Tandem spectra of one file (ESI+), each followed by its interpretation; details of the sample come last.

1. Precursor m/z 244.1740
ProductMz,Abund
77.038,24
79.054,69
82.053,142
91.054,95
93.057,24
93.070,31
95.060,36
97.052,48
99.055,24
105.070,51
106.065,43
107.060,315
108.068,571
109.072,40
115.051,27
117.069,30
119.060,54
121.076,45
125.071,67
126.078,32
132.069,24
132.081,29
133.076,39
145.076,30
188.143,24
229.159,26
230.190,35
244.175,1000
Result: No confident formula. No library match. Observed at 7.8 min.

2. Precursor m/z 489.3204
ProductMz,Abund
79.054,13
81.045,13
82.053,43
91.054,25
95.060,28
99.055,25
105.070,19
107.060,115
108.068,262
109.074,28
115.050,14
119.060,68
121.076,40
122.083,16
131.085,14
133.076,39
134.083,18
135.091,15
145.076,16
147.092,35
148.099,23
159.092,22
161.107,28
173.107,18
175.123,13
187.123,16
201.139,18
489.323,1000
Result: Small ions: 131.085 C10H11+, 105.070 C8H9+, 99.055 C4H7N2O+, 95.060 C5H7N2+, 91.054 C7H7+. No confident formula. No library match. Observed at 7.8 min.

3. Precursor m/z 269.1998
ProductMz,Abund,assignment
79.054,74,C6H7+ loss of C12H18N2
81.044,52,C4H5N2+ loss of C14H20
82.052,242,
91.054,121,C7H7+ loss of C11H18N2
93.069,33,
95.060,133,C5H7N2+ loss of C13H18
105.070,65,C8H9+ loss of C10H16N2
106.065,32,
107.060,491,C6H7N2+ loss of C12H18
108.068,1000,
109.075,217,C6H9N2+ loss of C12H16
110.083,49,
117.069,40,C9H9+ loss of C9H16N2
119.060,116,C7H7N2+ loss of C11H18
121.076,140,
122.083,39,
123.091,201,C7H11N2+ loss of C11H14
133.076,80,
135.091,63,
145.076,31,
147.091,49,
149.107,82,C9H13N2+ loss of C9H12
161.107,48,
163.123,63,C10H15N2+ loss of C8H10
175.122,31,
177.138,34,
203.154,43,C13H19N2+ loss of C5H6
269.201,983,C18H25N2+ (precursor)
Result: Ion C18H25N2+, likely [M+H]+ of C18H24N2; structure open. (p = 0.76). Observed at 7.8 min.

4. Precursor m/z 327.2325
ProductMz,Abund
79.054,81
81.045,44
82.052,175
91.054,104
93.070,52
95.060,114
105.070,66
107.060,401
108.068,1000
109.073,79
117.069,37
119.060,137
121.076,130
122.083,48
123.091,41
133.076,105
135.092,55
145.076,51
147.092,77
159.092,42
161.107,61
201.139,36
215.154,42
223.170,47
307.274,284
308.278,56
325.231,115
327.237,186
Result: Small ions: 107.060 C6H7N2+, 105.070 C8H9+, 95.060 C5H7N2+, 93.070 C7H9+, 91.054 C7H7+, 79.054 C6H7+. No confident formula. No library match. Observed at 7.8 min.

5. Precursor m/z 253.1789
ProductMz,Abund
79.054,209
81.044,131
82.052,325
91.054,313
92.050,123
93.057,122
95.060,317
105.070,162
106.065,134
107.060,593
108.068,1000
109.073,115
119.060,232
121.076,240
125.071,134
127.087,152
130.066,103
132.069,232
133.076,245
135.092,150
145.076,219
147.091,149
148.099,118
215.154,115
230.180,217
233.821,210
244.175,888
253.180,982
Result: Small ions: 105.070 C8H9+, 91.054 C7H7+, 79.054 C6H7+. Possible markers: 91.054 (benzyl or tropylium). No confident formula. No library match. Observed at 7.8 min.

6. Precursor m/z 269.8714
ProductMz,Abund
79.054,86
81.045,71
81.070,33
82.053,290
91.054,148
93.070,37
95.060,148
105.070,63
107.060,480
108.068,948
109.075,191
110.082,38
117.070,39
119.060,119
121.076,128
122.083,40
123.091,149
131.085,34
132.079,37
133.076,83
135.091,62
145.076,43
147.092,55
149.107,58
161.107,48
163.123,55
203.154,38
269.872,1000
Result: No confident formula. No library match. Observed at 7.8 min.

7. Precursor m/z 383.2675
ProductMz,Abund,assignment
79.054,77,C6H7+
81.045,66,C4H5N2+
82.053,207,
91.054,121,C7H7+
93.069,55,C7H9+
95.060,158,C5H7N2+
105.069,66,C8H9+
107.060,359,C6H7N2+
108.068,1000,
109.073,80,
119.060,156,C7H7N2+
121.075,141,
122.083,71,
132.068,81,
133.075,135,
135.091,107,
145.076,95,
147.091,117,
148.099,83,
149.106,59,C9H13N2+
159.091,74,
161.107,93,
215.153,57,
365.258,450,C24H33N2O+ loss of H2O
366.262,128,
367.271,68,
381.255,109,
383.268,598,C24H35N2O2+ (precursor)
Result: Ion formula probably C24H35N2O2+. Another ion of the same compound would help confirm this. (p = 0.57). Observed at 7.7 min.

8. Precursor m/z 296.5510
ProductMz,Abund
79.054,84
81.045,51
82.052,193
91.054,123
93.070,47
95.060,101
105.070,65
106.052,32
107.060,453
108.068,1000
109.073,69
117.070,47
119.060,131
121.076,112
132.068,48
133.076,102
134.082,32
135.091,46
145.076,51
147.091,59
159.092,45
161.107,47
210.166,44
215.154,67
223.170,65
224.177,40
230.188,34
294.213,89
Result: Small ions: 95.060 C5H7N2+, 91.054 C7H7+, 81.045 C4H5N2+, 79.054 C6H7+. No confident formula. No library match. Observed at 7.7 min.

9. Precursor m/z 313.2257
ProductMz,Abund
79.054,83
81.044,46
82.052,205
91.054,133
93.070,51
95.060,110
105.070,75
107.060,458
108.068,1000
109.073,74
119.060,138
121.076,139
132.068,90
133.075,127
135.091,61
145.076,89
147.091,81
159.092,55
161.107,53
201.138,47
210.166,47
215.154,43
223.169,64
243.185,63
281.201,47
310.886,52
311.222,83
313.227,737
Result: Small ions: 107.060 C6H7N2+, 105.070 C8H9+, 95.060 C5H7N2+, 93.070 C7H9+, 91.054 C7H7+, 79.054 C6H7+. Ranked ion formulas (unconfirmed): C20H29N2O+ (score 0.11, explains 89%). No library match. Observed at 7.7 min.

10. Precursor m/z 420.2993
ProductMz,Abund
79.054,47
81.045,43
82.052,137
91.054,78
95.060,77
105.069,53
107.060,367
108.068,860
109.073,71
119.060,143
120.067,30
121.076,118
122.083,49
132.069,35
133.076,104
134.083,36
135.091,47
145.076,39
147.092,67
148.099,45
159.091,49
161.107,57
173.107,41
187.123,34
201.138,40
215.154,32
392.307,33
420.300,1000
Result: Small ions: 105.069 C8H9+, 95.060 C5H7N2+, 91.054 C7H7+, 81.045 C4H5N2+, 79.054 C6H7+. Ranked ion formulas (unconfirmed): C27H38N3O+ (score 0.12, explains 96%). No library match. Observed at 7.8 min.

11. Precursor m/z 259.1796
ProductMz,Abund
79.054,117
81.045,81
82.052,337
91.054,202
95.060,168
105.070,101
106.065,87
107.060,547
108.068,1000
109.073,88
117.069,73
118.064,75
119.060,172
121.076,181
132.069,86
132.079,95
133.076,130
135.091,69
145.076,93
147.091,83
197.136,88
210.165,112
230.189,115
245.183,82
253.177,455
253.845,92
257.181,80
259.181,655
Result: Small ions: 119.060 C7H7N2+, 106.065 C7H8N+, 105.070 C8H9+, 95.060 C5H7N2+, 91.054 C7H7+, 81.045 C4H5N2+, 79.054 C6H7+. Possible markers: 91.054 (benzyl or tropylium). No confident formula. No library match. Observed at 7.8 min.

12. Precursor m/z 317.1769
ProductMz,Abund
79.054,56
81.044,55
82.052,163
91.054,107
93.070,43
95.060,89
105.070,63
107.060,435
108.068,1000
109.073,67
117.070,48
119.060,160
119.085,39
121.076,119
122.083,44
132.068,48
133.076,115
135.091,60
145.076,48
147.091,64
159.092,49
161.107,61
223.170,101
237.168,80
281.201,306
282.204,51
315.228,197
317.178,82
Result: Neutral losses: HCl to 281.201. Small ions: 105.070 C8H9+, 95.060 C5H7N2+, 91.054 C7H7+, 81.044 C4H5N2+, 79.054 C6H7+. Ranked ion formulas (unconfirmed): C19H26ClN2+ (score 0.27, explains 79%). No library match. Observed at 7.8 min.

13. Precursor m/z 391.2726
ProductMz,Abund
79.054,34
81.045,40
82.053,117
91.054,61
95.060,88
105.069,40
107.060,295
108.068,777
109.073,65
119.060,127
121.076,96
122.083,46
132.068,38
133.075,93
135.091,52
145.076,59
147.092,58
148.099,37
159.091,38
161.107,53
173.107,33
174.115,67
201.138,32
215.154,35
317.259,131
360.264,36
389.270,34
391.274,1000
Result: Small ions: 119.060 C7H7N2+, 105.069 C8H9+, 95.060 C5H7N2+, 91.054 C7H7+, 81.045 C4H5N2+. Ranked ion formulas (unconfirmed): C26H35N2O+ (score 0.30, explains 96%). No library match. Observed at 7.8 min.

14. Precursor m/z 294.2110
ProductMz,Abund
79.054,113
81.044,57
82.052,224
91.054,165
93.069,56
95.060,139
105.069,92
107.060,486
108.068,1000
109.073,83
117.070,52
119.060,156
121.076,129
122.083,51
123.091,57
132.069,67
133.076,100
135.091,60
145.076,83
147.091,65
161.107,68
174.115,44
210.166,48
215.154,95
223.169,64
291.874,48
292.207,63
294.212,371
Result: Small ions: 91.054 C7H7+, 81.044 C4H5N2+, 79.054 C6H7+. Possible markers: 91.054 (benzyl or tropylium). No confident formula. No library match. Observed at 7.8 min.

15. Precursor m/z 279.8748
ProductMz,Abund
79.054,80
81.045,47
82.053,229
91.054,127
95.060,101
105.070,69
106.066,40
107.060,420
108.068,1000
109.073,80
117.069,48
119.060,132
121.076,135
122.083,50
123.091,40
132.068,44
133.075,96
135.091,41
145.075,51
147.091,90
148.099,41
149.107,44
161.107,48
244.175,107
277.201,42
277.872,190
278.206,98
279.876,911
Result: Small ions: 79.054 C6H7+. No confident formula. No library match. Observed at 7.8 min.

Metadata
Organism: Spongionella (sponge)
Sample metadata: extract: dichloromethane-methanol (1:1); method: C18 reversed phase, positive ESI, Bruker ImpactII Qq-TOF; setting: Solomon Islands; material: frozen sponge tissue
Data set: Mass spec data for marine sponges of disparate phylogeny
